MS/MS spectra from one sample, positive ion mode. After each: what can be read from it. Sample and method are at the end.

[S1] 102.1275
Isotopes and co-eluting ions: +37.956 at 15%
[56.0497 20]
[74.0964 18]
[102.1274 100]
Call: The ion is C6H16N+. This scan alone may not settle the call. It comes off at 346 s. Energy setting: 50.

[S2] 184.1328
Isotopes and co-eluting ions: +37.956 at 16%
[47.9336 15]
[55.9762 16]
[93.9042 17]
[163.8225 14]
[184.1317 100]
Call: Tentative composition C10H18NO2+. It comes off at 346 s. Energy setting: 50.

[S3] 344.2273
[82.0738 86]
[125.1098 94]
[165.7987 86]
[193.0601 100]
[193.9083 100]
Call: Tentative composition C14H34NO8+. This scan alone may not settle the call. Much of the strong signal is not assigned to this ion. It comes off at 346 s. Energy setting: 50.

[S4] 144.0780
[58.0650 100] = C3H8N+ loss of C5H3Na
[84.0806 76] = C5H10N+ loss of C3HNa
[102.0548 12]
Call: Tentative composition C8H11NNa+. This ion alone may not settle the call. The spectrum may be mixed. It comes off at 347 s. Energy setting: 50.

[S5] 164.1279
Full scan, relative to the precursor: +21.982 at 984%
[45.0334 19] = C2H5O+ loss of C5H13NO2
[58.0652 24] = C3H8N+ loss of C4H10O3
[87.9271 16]
[102.0914 35] = C5H12NO+ loss of C2H6O2
[164.1278 100] = precursor
Call: C7H18NO3+; most likely C7H17NO3 as [M+H]+. No structure assigned. It comes off at 346 s. Energy setting: 50.
Structure candidates for C7H17NO3 [M+H]+, most likely first: 2-[2-(2-hydroxyethoxy)ethyl-methylamino]ethanol, CN(CCO)CCOCCO 0.10; other 0.90

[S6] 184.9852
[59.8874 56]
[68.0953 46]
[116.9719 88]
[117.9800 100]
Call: Likely inorganic or metal-containing ion. It comes off at 346 s. Energy setting: 50.

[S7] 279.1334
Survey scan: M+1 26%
[60.0808 48] = C3H10N+
[64.0285 30]
[70.9388 26]
[146.0606 51] = C9H8NO+ loss of C5H11NO3
[148.0398 100] = C8H6NO2+ loss of C6H13NO2
Call: Tentative composition C14H19N2O4+. This scan alone may not settle the call. It comes off at 346 s. Energy setting: 50.

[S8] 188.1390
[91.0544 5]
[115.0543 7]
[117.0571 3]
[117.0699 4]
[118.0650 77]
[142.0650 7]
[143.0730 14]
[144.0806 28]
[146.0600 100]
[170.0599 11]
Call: Unassigned. The spectrum may be mixed. It comes off at 347 s. Energy setting: 50.

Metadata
Source: Homo sapiens (uninfected)
Instrument: Thermo Orbitrap Exploris 240
Health: uninfected
Dose: 41 µM
Material: red blood cells
Time: 12 h
This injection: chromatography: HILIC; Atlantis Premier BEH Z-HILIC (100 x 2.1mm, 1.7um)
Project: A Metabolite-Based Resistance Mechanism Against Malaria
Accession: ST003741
